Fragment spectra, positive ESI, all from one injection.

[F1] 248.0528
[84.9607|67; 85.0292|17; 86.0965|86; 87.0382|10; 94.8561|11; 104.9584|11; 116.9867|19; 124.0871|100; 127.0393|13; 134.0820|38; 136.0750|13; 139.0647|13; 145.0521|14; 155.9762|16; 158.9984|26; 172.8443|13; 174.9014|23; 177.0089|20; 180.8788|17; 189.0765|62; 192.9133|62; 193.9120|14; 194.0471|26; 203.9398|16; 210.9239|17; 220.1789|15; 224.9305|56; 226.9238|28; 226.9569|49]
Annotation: Likely iron adduct ion: FeC9H20O2S+. This scan alone may not settle the call. Retention time: 1.0 min.

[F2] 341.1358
[81.0341|6 C5H5O+; 99.0449|6 C5H7O2+; 99.0814|12 C6H11O+; 117.0911|94 C6H13O2+; 163.0983|9; 207.0766|100 C10H11N2O3+; 208.0831|11 C10H12N2O3+•; 323.0867|5; 323.1233|44 C15H19N2O6+ loss of H2O; 324.1300|5; 341.1322|24 C15H21N2O7+ (precursor)]
Annotation: Tentative composition C15H21N2O7+. Retention time: 1.0 min.

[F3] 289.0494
[84.9599|7; 90.9776|4; 166.0498|6; 174.0230|7; 192.0332|14; 215.0494|8; 217.0652|17 C16H9O+ loss of C2O3; 235.0753|9; 243.0481|4; 261.0285|5; 261.0546|100 C17H9O3+ loss of CO; 262.0581|15; 279.0648|35; 280.0724|4]
Annotation: Tentative composition C18H9O4+. Retention time: 1.0 min.

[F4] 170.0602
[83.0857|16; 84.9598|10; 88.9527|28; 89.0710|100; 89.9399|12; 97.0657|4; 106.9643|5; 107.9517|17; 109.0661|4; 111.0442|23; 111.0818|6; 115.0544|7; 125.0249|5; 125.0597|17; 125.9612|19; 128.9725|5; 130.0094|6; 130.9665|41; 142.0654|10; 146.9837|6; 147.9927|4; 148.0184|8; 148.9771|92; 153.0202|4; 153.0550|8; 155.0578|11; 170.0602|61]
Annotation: Tentative composition C11H8NO+. Another ion of the same compound would help confirm this. Some main peaks are unassigned, so the spectrum may be mixed. Retention time: 1.0 min.

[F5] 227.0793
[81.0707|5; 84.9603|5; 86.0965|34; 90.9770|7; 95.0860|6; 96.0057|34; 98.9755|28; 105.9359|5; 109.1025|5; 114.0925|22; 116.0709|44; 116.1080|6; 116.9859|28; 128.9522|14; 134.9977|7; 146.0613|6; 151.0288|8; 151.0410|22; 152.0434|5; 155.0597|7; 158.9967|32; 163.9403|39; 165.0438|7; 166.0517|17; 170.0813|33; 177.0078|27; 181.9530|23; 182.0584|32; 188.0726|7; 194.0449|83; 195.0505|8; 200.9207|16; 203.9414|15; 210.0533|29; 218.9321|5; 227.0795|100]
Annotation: Composition C11H12N2NaO2+; not identified further. Another ion of the same compound would help confirm this. Retention time: 1.0 min.

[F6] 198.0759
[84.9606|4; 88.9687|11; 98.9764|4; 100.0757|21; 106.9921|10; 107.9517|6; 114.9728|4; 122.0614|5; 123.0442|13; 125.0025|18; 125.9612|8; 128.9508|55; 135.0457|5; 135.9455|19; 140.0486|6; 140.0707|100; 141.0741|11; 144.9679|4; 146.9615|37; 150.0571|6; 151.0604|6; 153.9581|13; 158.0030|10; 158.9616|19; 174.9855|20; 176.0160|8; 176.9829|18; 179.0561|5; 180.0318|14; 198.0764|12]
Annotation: Tentative composition C9H12NO4+. This scan alone may not settle the call. Some main peaks are unassigned, so the spectrum may be mixed. Retention time: 1.1 min.

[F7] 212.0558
[81.0344|5 C5H5O+; 84.9605|8; 88.0757|17; 113.0611|8; 138.0564|6; 151.0286|14; 164.0344|22 C8H6NO3+ loss of CH4O2; 166.0501|69 C8H8NO3+ loss of CH2O2; 167.0556|8; 179.0238|18; 194.0450|100 C9H8NO4+ loss of H2O; 195.0315|8; 195.0509|12; 212.0588|8]
Annotation: [M+H]+ of C9H9NO5, probably DIMBOA, COc1ccc2c(c1)OC(O)C(=O)N2O. Likely class: Benzoxazines. Retention time: 1.1 min.
Structure candidates for C9H9NO5 [M+H]+, most likely first: DIMBOA, COc1ccc2c(c1)OC(O)C(=O)N2O, p=0.77 | something else, p=0.23

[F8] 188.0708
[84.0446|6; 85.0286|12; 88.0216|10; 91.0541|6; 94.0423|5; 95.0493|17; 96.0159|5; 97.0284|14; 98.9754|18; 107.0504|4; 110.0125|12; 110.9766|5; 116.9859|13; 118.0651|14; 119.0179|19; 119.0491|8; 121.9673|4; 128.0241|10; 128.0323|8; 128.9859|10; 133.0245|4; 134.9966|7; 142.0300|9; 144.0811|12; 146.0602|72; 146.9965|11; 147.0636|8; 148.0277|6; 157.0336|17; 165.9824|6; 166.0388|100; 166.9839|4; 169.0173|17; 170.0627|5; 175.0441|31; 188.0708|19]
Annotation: Tentative composition C11H10NO2+. May be an in-source fragment. Some main peaks are unassigned, so the spectrum may be mixed. Retention time: 1.2 min.

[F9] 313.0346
[115.0761|4 C6H11O2+; 150.9841|17; 185.0423|100 C6H10NaO5+; 186.0475|7; 226.0182|5; 248.9039|11; 313.0345|69 C11H14NaO7S+ (precursor)]
Annotation: Ion C11H14NaO7S+, likely [M+Na]+ of C11H14O7S; structure open. Retention time: 1.2 min.
Structure candidates for C11H14O7S [M+Na]+, most likely first: O=C(OC1OC(CO)C(O)C(O)C1O)c1cccs1 (in silico), p=0.19 | something else, p=0.81

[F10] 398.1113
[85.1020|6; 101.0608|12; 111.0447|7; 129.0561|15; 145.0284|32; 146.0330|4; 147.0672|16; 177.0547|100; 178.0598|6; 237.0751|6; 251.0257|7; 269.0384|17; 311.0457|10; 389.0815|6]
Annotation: Low-mass fragments fit 111.0447 C6H7O2+, 101.0608 C5H9O2+, 85.1020 C6H13+. Retention time: 1.3 min.

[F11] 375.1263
[121.0297|5; 140.0682|13; 185.0444|4 C8H9O5+; 213.0735|100 C8H14NaO5+; 214.0770|11; 375.1263|39 C14H24NaO10+ (precursor)]
Annotation: Tentative composition C14H24NaO10+. Retention time: 1.3 min.

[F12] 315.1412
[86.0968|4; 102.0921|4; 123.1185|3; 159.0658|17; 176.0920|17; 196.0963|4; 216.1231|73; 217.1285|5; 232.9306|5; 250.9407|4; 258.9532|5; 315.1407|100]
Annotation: Low-mass fragments fit 102.0921 C5H12NO+. Retention time: 1.4 min.

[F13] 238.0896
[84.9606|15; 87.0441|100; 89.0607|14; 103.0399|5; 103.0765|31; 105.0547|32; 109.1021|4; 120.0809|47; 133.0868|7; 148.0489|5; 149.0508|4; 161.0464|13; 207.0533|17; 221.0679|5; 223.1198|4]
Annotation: Low-mass fragments fit 120.0809 C8H10N+, 87.0441 C4H7O2+. Retention time: 1.4 min.

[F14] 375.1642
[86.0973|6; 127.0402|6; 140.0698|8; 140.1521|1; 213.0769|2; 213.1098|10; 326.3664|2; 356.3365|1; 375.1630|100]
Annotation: Losses from the precursor: C6H10O5 to 213.1098. Low-mass fragments fit 86.0973 C5H12N+. Retention time: 1.4 min.

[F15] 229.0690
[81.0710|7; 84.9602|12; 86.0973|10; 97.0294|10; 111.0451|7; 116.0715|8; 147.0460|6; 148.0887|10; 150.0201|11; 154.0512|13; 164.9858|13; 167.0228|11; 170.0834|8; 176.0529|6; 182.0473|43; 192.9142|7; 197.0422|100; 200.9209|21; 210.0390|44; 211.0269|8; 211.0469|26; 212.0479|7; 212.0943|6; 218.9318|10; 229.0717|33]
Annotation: Losses from the precursor: CH4O to 197.0422. Retention time: 1.5 min.

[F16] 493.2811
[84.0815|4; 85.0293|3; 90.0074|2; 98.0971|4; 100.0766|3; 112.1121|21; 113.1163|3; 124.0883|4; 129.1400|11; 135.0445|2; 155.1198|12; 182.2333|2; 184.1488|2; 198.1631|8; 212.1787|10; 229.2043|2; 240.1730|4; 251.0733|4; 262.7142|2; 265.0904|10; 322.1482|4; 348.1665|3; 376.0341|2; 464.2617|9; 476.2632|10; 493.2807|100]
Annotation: Tentatively O=C1C2c3cc(ccc3OC2c2ccc(O)cc2)C2CC(O)=NCCCN1CCCCNCCCN2 or a related isomer (C28H36N4O4, [M+H]+). Retention time: 1.5 min.

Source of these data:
Sample origin: Zea mays with Bacillus subtilis
Mass spectrometer: Q-Exactive
Preparation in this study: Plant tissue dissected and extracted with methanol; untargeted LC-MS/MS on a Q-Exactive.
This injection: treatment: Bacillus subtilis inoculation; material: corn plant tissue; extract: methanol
Title: Corn-Bacillus Interaction V
